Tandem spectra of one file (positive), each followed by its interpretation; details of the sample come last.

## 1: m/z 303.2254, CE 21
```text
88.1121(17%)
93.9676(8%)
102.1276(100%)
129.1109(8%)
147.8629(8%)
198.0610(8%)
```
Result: Not annotated. RT 828 s.

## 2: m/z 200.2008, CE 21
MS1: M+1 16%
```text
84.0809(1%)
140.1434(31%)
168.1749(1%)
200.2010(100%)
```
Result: C12H26NO+; most likely C12H25NO as [M+H]+. No structure assigned. RT 824 s.
Peak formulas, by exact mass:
- m/z 140.1434 C9H18N+ loss of C3H8O
- m/z 200.2010 C12H26NO+ precursor

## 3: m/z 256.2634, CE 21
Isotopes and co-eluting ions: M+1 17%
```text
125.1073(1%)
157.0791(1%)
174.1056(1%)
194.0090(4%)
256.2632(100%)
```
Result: Composition C16H34NO+; not identified further. May be an in-source fragment. RT 826 s.

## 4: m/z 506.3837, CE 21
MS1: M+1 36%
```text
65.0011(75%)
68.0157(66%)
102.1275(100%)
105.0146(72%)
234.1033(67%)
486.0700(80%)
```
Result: Ion formula probably C30H52NO5+. This scan alone may not settle the call. RT 830 s.

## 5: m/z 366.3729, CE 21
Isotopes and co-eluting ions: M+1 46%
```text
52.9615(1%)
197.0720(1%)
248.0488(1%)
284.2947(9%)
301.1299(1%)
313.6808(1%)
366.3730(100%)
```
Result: Ion formula probably C24H48NO+. RT 829 s.
Structure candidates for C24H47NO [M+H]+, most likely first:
- 0.12 N-cyclohexyloctadecanamide, CCCCCCCCCCCCCCCCCC(=O)NC1CCCCC1
- 0.88 none of these
Peak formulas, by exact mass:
- m/z 284.2947 C18H38NO+ loss of C6H10
- m/z 366.3730 C24H48NO+ precursor

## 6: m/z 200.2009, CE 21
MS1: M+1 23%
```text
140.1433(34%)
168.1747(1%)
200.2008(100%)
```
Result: C12H26NO+; most likely C12H25NO as [M+H]+. No structure assigned. RT 832 s.
Peak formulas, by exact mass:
- m/z 140.1433 C9H18N+ loss of C3H8O
- m/z 200.2008 C12H26NO+ precursor

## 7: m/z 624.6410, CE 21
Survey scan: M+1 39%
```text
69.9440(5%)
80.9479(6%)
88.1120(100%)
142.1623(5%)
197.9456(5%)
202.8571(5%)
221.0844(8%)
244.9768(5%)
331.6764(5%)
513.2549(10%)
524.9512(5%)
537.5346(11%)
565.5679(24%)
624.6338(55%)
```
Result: Precursor loses C3H9N to 565.5679. Formula candidates: C39H82N3O2+ (42% of fragment height). RT 832 s.

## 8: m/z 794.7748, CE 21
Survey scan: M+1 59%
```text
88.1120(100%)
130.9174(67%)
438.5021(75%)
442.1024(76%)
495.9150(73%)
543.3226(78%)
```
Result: Ion formula probably C54H100NO2+. Some main peaks are unassigned, so the spectrum may be mixed. RT 821 s.

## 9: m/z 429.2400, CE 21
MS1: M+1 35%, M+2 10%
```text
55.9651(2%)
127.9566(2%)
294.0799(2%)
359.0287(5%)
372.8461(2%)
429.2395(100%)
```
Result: Likely siloxane background ion. This scan alone may not settle the call. RT 828 s.

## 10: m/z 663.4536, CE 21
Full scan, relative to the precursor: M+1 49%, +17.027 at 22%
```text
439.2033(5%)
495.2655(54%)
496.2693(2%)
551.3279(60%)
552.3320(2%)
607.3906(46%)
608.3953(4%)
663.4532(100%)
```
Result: Likely Tris(2,4-di-tert-butylphenyl)phosphate, CC(C)(C)c1ccc(OP(=O)(Oc2ccc(C(C)(C)C)cc2C(C)(C)C)Oc2ccc(C(C)(C)C)cc2C(C)(C)C)c(C(C)(C)C)c1 (C42H63O4P, [M+H]+). Class: Organic phosphoric acids and derivatives. RT 825 s.
Structure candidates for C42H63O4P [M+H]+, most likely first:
- 0.81 Tris(2,4-di-tert-butylphenyl)phosphate, CC(C)(C)c1ccc(OP(=O)(Oc2ccc(C(C)(C)C)cc2C(C)(C)C)Oc2ccc(C(C)(C)C)cc2C(C)(C)C)c(C(C)(C)C)c1
- 0.19 none of these
Peak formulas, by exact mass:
- m/z 439.2033 C26H32O4P+
- m/z 495.2655 C30H40O4P+ loss of C12H24
- m/z 551.3279 C34H48O4P+ loss of C8H16
- m/z 607.3906 C38H56O4P+ loss of C4H8
- m/z 663.4532 C42H64O4P+ precursor

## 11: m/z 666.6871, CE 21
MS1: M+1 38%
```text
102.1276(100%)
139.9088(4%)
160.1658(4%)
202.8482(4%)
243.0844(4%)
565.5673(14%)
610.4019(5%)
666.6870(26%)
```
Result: Formula candidates: C42H88N3O2+ (58% of fragment height). RT 826 s.

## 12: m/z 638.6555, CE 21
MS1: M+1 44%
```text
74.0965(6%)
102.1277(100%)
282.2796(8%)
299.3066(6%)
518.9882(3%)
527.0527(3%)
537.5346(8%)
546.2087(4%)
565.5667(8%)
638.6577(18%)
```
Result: Formula candidates: C40H84N3O2+ (72% of fragment height). If C40H84N3O2+: assigned ions: 565.5667 C36H73N2O2+, 537.5346 C34H69N2O2+, 282.2796 C18H36NO+, 102.1277 C6H16N+, 74.0965 C4H12N+. RT 826 s.

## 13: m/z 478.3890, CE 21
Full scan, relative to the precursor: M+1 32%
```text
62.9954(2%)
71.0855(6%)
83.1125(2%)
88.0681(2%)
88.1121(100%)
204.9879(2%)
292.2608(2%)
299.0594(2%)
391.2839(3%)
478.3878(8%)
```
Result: Ion formula probably C29H52NO4+. RT 832 s.
Peak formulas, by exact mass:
- m/z 71.0855 C5H11+
- m/z 88.1121 C5H14N+
- m/z 478.3878 C29H52NO4+ precursor

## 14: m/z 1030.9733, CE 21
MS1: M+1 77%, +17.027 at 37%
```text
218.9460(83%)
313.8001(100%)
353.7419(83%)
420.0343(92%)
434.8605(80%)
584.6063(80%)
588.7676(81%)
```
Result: Ion formula probably C66H128NO6+. This scan alone may not settle the call. Some main peaks are unassigned, so the spectrum may be mixed. RT 831 s.

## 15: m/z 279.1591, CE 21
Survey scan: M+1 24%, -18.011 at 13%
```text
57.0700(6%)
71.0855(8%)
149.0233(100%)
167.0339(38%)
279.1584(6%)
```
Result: Tentatively MEHP, CCCCC(CC)COC(=O)c1ccccc1C(=O)O (C16H22O4, [M+H]+). Class: Benzene and substituted derivatives. RT 827 s.
Structure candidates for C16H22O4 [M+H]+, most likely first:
- 0.67 MEHP, CCCCC(CC)COC(=O)c1ccccc1C(=O)O
- 0.04 Octyl hydrogen phthalate, CCCCCCCCOC(=O)c1ccccc1C(=O)O
- 0.29 none of these
Peak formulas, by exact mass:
- m/z 57.0700 C4H9+
- m/z 71.0855 C5H11+
- m/z 149.0233 C8H5O3+ loss of C8H18O
- m/z 167.0339 C8H7O4+ loss of C8H16
- m/z 279.1584 C16H23O4+ precursor

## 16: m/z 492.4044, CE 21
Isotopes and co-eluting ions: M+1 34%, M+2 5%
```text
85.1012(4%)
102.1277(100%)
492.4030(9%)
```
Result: Ion formula probably C30H54NO4+. This scan alone may not settle the call. RT 821 s.

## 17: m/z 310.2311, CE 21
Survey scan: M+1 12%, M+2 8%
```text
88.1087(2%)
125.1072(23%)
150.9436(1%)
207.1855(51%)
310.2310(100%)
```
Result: Ion formula probably C17H32N3S+. This scan alone may not settle the call. RT 826 s.
Structure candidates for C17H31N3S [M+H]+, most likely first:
- 0.18 N,N'-dicyclohexylthiomorpholine-4-carboximidamide, C1CCC(N=C(NC2CCCCC2)N2CCSCC2)CC1
- 0.82 none of these
Peak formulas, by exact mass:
- m/z 125.1072 C7H13N2+ loss of C10H19NS
- m/z 207.1855 C13H23N2+ loss of C4H9NS
- m/z 310.2310 C17H32N3S+ precursor

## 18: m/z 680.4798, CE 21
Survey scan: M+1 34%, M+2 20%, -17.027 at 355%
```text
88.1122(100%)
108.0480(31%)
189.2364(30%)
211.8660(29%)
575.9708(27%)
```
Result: Composition C42H67NO4P+; not identified further. This ion alone may not settle the call. Some main peaks are unassigned, so the spectrum may be mixed. RT 832 s.

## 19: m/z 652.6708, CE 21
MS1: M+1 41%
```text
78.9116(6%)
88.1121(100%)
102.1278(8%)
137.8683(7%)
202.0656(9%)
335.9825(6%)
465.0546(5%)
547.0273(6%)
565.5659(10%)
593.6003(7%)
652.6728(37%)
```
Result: Formula candidates: C41H86N3O2+ (56% of fragment height). RT 826 s.

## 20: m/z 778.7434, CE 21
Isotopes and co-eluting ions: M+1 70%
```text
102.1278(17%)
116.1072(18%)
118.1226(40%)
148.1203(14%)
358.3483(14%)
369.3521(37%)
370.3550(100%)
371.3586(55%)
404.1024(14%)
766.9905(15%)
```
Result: Composition C53H96NO2+; not identified further. This scan alone may not settle the call. Some main peaks are unassigned, so the spectrum may be mixed. RT 828 s.

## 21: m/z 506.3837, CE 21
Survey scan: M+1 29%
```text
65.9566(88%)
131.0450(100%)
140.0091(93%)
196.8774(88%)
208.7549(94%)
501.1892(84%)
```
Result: Ion formula probably C30H52NO5+. This scan alone may not settle the call. Some main peaks are unassigned, so the spectrum may be mixed. RT 822 s.

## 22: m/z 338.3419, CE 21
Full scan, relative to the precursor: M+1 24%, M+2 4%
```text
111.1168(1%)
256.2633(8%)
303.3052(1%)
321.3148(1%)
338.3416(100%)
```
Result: C22H44NO+; most likely C22H43NO as [M+H]+. No structure assigned. RT 831 s.
Peak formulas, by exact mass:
- m/z 111.1168 C8H15+
- m/z 256.2633 C16H34NO+ loss of C6H10
- m/z 303.3052 C22H39+ loss of H2O + NH3
- m/z 321.3148 C22H41O+ loss of NH3
- m/z 338.3416 C22H44NO+ precursor

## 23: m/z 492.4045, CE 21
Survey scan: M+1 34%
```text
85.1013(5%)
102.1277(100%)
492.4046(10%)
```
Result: Ion formula probably C30H54NO4+. This scan alone may not settle the call. RT 830 s.
Structure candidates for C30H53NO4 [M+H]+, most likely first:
- 0.30 CCCCCCNC(=O)CCC(C)C1CCC2C3C(O)CC4CC(O)CCC4(C)C3CC(O)C12C
- 0.03 CCCCCCNC(=O)CCC(C)C1CCC2C3C(O)C(O)C4CC(O)CCC4(C)C3CCC12C (in silico)
- 0.67 none of these
Peak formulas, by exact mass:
- m/z 85.1013 C6H13+
- m/z 102.1277 C6H16N+
- m/z 492.4046 C30H54NO4+ precursor

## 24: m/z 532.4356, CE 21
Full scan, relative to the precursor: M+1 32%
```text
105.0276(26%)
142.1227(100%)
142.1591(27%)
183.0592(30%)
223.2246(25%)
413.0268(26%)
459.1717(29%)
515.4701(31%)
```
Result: Unassigned. RT 827 s.

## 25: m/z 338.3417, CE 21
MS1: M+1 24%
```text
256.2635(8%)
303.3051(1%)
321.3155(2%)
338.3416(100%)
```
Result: C22H44NO+; most likely C22H43NO as [M+H]+. No structure assigned. RT 822 s.
Structure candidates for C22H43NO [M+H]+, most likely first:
- 0.11 N-cyclohexylhexadecanamide, CCCCCCCCCCCCCCCC(=O)NC1CCCCC1
- 0.89 none of these
Peak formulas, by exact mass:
- m/z 256.2635 C16H34NO+ loss of C6H10
- m/z 303.3051 C22H39+ loss of H2O + NH3
- m/z 321.3155 C22H41O+ loss of NH3
- m/z 338.3416 C22H44NO+ precursor

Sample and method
Species: Homo sapiens; human cytomegalovirus
Mass spectrometer: Thermo Orbitrap Exploris 240
Preparation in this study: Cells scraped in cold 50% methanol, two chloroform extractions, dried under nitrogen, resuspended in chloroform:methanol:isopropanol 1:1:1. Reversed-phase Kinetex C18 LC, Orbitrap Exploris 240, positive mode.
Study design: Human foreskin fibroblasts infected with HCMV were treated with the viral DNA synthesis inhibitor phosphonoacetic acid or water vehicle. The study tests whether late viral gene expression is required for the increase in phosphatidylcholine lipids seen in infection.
This injection: method: positive mode, reversed phase C18; material: cultured primary fibroblast cells; treatment: HCMV infection with phosphonoacetic acid; strain: primary human foreskin fibroblasts (HFF); time: 72 hours post infection; dose: 100 ug/mL
Study: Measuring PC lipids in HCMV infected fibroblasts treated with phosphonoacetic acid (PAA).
